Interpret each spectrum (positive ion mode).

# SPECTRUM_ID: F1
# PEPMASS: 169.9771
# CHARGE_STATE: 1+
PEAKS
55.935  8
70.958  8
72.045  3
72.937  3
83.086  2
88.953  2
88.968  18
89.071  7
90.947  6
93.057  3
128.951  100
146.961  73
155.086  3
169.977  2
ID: Reads as inorganic or metal-containing ion. Confidence 0.80. Eluted at 368 s.

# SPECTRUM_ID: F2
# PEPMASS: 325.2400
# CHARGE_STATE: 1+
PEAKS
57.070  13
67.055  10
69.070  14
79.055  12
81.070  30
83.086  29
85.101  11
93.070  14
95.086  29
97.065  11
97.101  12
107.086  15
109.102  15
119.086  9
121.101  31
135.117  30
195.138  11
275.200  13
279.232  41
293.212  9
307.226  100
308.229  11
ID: By mass alone: 135.117 C10H15+, 121.101 C9H13+, 119.086 C9H11+, 109.102 C8H13+, 107.086 C8H11+, 97.101 C7H13+, 97.065 C6H9O+, 95.086 C7H11+, 93.070 C7H9+, 85.101 C6H13+, 83.086 C6H11+, 81.070 C6H9+, 79.055 C6H7+, 69.070 C5H9+, 67.055 C5H7+, 57.070 C4H9+. Eluted at 378 s.

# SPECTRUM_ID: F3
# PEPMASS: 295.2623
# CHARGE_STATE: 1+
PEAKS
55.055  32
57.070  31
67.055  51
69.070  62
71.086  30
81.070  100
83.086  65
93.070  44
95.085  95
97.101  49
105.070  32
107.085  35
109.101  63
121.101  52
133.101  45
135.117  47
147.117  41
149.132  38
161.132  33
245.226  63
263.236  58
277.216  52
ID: A weak lead: FA 18:1;O methyl ester, C19H36O3, [M+H-H2O]+. Confidence 0.66. Eluted at 373 s.
Peak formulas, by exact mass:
- 55.055 C4H7+
- 57.070 C4H9+
- 67.055 C5H7+
- 69.070 C5H9+
- 71.086 C5H11+
- 81.070 C6H9+
- 83.086 C6H11+
- 93.070 C7H9+
- 95.085 C7H11+
- 97.101 C7H13+
- 105.070 C8H9+
- 107.085 C8H11+
- 109.101 C8H13+
- 121.101 C9H13+
- 133.101 C10H13+
- 135.117 C10H15+
- 147.117 C11H15+
- 149.132 C11H17+
- 161.132 C12H17+
- 245.226 C18H29+ loss of CH6O2
- 263.236 C18H31O+ loss of CH4O

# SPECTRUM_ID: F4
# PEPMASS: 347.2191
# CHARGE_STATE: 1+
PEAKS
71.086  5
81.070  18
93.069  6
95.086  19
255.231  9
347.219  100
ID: Best ion formula, uncertain: C19H32NaO4+. Confidence 0.51. Eluted at 368 s.
Chance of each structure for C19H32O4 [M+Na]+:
- Protolichesterinic acid, C=C1C(=O)OC(CCCCCCCCCCCCC)C1C(=O)O: 0.34
- Lichesterinic acid, CCCCCCCCCCCCCC1OC(=O)C(C)=C1C(=O)O: 0.03
- none of these: 0.63
Peak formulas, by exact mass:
- 71.086 C5H11+
- 81.070 C6H9+
- 93.069 C7H9+
- 95.086 C7H11+
- 255.231 C16H31O2+ loss of C3HNaO2
- 347.219 C19H32NaO4+ precursor

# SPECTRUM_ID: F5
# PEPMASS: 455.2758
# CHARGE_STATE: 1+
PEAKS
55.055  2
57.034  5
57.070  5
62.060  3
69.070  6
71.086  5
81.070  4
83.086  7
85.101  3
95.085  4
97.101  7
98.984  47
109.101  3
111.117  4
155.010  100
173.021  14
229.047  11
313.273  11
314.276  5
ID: A weak lead: LPG O-15:1, C21H43O8P, [M+H]+. Confidence 0.50. Eluted at 371 s.
Peak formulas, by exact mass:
- 57.034 C3H5O+
- 57.070 C4H9+
- 69.070 C5H9+
- 71.086 C5H11+
- 83.086 C6H11+
- 95.085 C7H11+
- 97.101 C7H13+
- 98.984 H4O4P+
- 155.010 C3H8O5P+
- 173.021 C3H10O6P+
- 229.047 C6H14O7P+
- 313.273 C19H37O3+

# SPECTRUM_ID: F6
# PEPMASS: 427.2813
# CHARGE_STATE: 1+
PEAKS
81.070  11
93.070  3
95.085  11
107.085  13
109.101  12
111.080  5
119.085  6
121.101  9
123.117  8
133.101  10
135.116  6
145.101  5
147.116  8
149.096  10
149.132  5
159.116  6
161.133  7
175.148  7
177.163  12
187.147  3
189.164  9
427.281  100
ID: Candidate ion formulas, none certain: C20H44O7P+ (score 0.15, explains 97%); C25H40NaO4+ (score 0.10, explains 97%); C22H39N2O6+ (score 0.08, explains 97%). By mass alone: 161.133 C12H17+, 159.116 C12H15+, 149.132 C11H17+, 149.096 C10H13O+, 147.116 C11H15+, 145.101 C11H13+, 135.116 C10H15+, 133.101 C10H13+, 123.117 C9H15+, 121.101 C9H13+, 119.085 C9H11+, 109.101 C8H13+, 107.085 C8H11+, 95.085 C7H11+, 93.070 C7H9+, 81.070 C6H9+. Eluted at 372 s.

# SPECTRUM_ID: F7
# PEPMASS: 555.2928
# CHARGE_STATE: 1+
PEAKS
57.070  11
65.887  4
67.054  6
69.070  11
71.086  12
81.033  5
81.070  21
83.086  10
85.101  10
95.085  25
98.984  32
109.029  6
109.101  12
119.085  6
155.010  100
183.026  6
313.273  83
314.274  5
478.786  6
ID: Probably LPI 16:0, C25H49O12P, as [M+H-H2O]+. Confidence 0.81. Eluted at 364 s.
Peak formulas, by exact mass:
- 57.070 C4H9+
- 67.054 C5H7+
- 69.070 C5H9+
- 71.086 C5H11+
- 81.033 C5H5O+
- 81.070 C6H9+
- 83.086 C6H11+
- 85.101 C6H13+
- 95.085 C7H11+
- 98.984 H4O4P+
- 109.029 C6H5O2+
- 109.101 C8H13+
- 119.085 C9H11+
- 155.010 C3H8O5P+
- 313.273 C19H37O3+

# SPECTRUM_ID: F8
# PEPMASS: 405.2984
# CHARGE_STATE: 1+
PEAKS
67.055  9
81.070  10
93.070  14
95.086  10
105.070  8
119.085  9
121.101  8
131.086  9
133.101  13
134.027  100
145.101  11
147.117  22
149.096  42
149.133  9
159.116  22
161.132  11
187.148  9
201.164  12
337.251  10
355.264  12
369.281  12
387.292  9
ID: Best ion formula, uncertain: C25H41O4+. A better scan would help confirm this. Confidence 0.75. Eluted at 377 s.
Peak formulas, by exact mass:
- 67.055 C5H7+
- 81.070 C6H9+
- 93.070 C7H9+
- 95.086 C7H11+
- 105.070 C8H9+
- 119.085 C9H11+
- 121.101 C9H13+
- 131.086 C10H11+
- 133.101 C10H13+
- 145.101 C11H13+
- 147.117 C11H15+
- 149.096 C10H13O+
- 149.133 C11H17+
- 159.116 C12H15+
- 161.132 C12H17+
- 187.148 C14H19+
- 201.164 C15H21+
- 337.251 C24H33O+ loss of CH8O3
- 355.264 C24H35O2+ loss of CH6O2

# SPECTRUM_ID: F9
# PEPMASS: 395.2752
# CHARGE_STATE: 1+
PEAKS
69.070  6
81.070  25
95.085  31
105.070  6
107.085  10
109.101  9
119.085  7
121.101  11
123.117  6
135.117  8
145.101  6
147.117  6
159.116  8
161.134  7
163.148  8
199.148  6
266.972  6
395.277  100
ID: Candidate ion formulas, none certain: C18H39N2O7+ (score 0.17, explains 90%). By mass alone: 163.148 C12H19+, 159.116 C12H15+, 147.117 C11H15+, 145.101 C11H13+, 135.117 C10H15+, 123.117 C9H15+, 121.101 C9H13+, 119.085 C9H11+, 109.101 C8H13+, 107.085 C8H11+, 105.070 C8H9+, 95.085 C7H11+, 81.070 C6H9+, 69.070 C5H9+. Eluted at 373 s.

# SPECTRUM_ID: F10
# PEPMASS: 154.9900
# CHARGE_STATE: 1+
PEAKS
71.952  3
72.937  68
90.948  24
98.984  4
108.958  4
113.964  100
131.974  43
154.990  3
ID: Reads as inorganic or metal-containing ion. Confidence 0.80. Eluted at 376 s.

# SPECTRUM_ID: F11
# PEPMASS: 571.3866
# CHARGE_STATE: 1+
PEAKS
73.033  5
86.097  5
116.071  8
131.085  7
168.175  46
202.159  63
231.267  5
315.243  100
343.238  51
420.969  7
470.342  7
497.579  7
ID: Candidate ion formulas, none certain: C30H56N2O6P+ (score 0.08, explains 81%). By mass alone: 168.175 C11H22N+, 131.085 C10H11+, 116.071 C5H10NO2+. Eluted at 366 s.

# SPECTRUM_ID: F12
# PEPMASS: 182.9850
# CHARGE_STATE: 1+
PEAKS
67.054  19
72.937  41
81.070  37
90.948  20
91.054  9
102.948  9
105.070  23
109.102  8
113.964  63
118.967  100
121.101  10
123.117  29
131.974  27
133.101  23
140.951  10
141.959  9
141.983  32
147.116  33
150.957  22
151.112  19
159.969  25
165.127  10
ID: Reads as inorganic or metal-containing ion. A better scan would help confirm this. Confidence 0.78. Eluted at 374 s.

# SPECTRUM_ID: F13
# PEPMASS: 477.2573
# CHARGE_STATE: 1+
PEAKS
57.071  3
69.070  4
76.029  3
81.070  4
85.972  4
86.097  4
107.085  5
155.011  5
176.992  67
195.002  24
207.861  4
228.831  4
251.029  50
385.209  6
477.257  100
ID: A weak lead: LPG O-15:1, C21H43O8P, [M+Na]+. Confidence 0.58. Eluted at 377 s.
Peak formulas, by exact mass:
- 57.071 C4H9+
- 69.070 C5H9+
- 81.070 C6H9+
- 107.085 C8H11+
- 176.992 C3H7NaO5P+
- 195.002 C3H9NaO6P+
- 251.029 C6H13NaO7P+
- 477.257 C21H43NaO8P+ precursor

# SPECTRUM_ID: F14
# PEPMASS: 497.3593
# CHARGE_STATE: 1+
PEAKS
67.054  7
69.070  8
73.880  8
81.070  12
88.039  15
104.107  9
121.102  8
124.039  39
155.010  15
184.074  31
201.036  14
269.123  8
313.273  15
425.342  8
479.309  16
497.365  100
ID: By mass alone: 124.039 C6H6NO2+, 121.102 C9H13+, 104.107 C5H14NO+, 88.039 C3H6NO2+, 81.070 C6H9+, 69.070 C5H9+, 67.054 C5H7+. Commonly read as 104.107 (choline), though other structures fit. Eluted at 373 s.

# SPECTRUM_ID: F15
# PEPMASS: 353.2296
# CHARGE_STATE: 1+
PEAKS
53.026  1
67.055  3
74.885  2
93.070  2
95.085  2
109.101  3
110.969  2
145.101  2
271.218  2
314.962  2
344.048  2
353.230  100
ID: Best ion formula, uncertain: C18H34NaO5+. This ion alone may not settle the call. Confidence 0.71. Eluted at 365 s.
Peak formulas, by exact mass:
- 67.055 C5H7+
- 93.070 C7H9+
- 95.085 C7H11+
- 109.101 C8H13+
- 110.969 C2NaO4+
- 145.101 C11H13+
- 353.230 C18H34NaO5+ precursor

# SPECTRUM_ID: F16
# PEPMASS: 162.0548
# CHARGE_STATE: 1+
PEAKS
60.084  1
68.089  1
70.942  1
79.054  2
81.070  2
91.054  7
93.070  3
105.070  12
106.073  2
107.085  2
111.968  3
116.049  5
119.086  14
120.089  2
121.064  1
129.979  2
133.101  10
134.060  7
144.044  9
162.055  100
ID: Ion C9H8NO2+, likely [M+H]+ of C9H7NO2; structure open. Eluted at 378 s.

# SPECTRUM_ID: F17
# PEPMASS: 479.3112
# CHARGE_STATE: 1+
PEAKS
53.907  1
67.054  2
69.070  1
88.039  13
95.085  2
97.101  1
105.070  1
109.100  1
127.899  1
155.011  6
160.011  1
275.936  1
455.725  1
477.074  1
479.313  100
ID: By mass alone: 109.100 C8H13+, 105.070 C8H9+, 97.101 C7H13+, 95.085 C7H11+, 88.039 C3H6NO2+, 69.070 C5H9+, 67.054 C5H7+. Eluted at 367 s.

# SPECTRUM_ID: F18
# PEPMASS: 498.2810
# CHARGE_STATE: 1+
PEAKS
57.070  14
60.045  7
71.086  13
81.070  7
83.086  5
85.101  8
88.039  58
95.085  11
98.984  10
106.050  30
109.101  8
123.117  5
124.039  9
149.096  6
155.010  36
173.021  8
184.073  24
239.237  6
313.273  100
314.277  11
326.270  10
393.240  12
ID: A weak lead: LPS 16:0, C22H44NO9P, [M+H]+. Confidence 0.60. Eluted at 368 s.
Peak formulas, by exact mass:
- 57.070 C4H9+
- 60.045 C2H6NO+
- 71.086 C5H11+
- 81.070 C6H9+
- 83.086 C6H11+
- 85.101 C6H13+
- 88.039 C3H6NO2+
- 95.085 C7H11+
- 98.984 H4O4P+
- 106.050 C3H8NO3+
- 109.101 C8H13+
- 123.117 C9H15+
- 124.039 C6H6NO2+
- 149.096 C10H13O+
- 155.010 C3H8O5P+
- 173.021 C3H10O6P+
- 184.073 C5H15NO4P+
- 239.237 C16H31O+
- 313.273 C19H37O3+
- 393.240 C19H38O6P+

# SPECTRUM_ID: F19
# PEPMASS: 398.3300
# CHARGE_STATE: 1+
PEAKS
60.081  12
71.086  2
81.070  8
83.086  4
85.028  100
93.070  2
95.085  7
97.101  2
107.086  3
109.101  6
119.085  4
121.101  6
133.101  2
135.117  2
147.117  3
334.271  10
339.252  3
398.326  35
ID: By mass alone: 121.101 C9H13+, 109.101 C8H13+, 95.085 C7H11+, 85.028 C4H5O2+, 81.070 C6H9+, 60.081 C3H10N+. Commonly read as 85.028 (the acylcarnitine marker), though other structures fit. Eluted at 377 s.

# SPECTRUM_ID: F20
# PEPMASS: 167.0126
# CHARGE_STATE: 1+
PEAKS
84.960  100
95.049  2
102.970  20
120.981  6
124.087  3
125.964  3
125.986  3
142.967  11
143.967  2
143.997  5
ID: Reads as inorganic or metal-containing ion. Confidence 0.80. Eluted at 376 s.

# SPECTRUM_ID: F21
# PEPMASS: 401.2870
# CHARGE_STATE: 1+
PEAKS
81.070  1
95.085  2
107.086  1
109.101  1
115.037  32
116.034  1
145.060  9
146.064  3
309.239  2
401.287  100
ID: Ion C20H42NaO6+, likely [M+Na]+ of C20H42O6; structure open. A better scan would help confirm this. Confidence 0.79. Eluted at 364 s.
Peak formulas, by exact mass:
- 95.085 C7H11+
- 115.037 C3H8NaO3+
- 309.239 C17H34NaO3+ loss of C3H8O3
- 401.287 C20H42NaO6+ precursor

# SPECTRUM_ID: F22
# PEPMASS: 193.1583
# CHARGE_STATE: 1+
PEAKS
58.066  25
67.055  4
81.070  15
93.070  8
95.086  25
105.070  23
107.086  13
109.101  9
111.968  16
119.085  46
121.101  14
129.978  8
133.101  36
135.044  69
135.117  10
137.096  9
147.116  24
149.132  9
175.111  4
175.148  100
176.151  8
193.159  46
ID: Ion C13H21O+, likely [M+H]+ of C13H20O; structure open. Confidence 0.79. Eluted at 368 s.
Peak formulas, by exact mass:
- 67.055 C5H7+
- 81.070 C6H9+
- 93.070 C7H9+
- 95.086 C7H11+ loss of C6H10O
- 105.070 C8H9+ loss of C5H12O
- 107.086 C8H11+ loss of C5H10O
- 109.101 C8H13+ loss of C5H8O
- 119.085 C9H11+ loss of C4H10O
- 121.101 C9H13+ loss of C4H8O
- 133.101 C10H13+ loss of C3H8O
- 135.117 C10H15+ loss of C3H6O
- 137.096 C9H13O+ loss of C4H8
- 147.116 C11H15+ loss of C2H6O
- 149.132 C11H17+ loss of C2H4O
- 175.148 C13H19+ loss of H2O
- 193.159 C13H21O+ precursor

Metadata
Sample origin: Mus musculus
Acquired on: Q Exactive
Method: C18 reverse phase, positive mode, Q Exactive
Treatment: BBS (control)
Extract: methanol-water (1:1)
Material: stool
Strain: C57BL/6N
Time: surgery
Latitude and longitude as deposited: 42.06 N, 87.67 W
Sleep: ad libitum
Study: ONR Primary - Stool
